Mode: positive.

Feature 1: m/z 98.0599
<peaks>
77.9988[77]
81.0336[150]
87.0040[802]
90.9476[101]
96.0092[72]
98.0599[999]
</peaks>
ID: The ion is C5H8NO+. tR 0.6 min.

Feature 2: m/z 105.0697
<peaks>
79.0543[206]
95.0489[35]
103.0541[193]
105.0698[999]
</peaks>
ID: The ion is C8H9+. tR 0.6 min.

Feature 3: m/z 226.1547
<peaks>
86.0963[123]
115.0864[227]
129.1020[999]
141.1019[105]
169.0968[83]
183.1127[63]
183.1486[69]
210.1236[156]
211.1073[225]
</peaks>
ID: Likely formula C11H19N3O2 ([M+H]+, ion C11H20N3O2+). This scan alone may not settle the call. tR 0.7 min.
Annotated peaks: m/z 210.1236 C10H16N3O2+ (loss of CH4); m/z 183.1486 C10H19N2O+ (loss of HNCO); m/z 183.1127 C9H15N2O2+ (loss of C2H5N); m/z 169.0968 C8H13N2O2+ (loss of C3H7N); m/z 141.1019 C7H13N2O+ (loss of C4H7NO); m/z 129.1020 C6H13N2O+ (loss of C5H7NO); m/z 115.0864 C5H11N2O+ (loss of C6H9NO); m/z 86.0963 C5H12N+ (loss of C6H8N2O2)

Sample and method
Species: Homo sapiens
Instrument: Q Exactive
Material: tooth powder
Clinical group: no disease reported
Extract: methanol-water (1:1)
Method: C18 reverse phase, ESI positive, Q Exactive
Dataset: phase2 1000 teeth
Keywords: Teeth, Stains
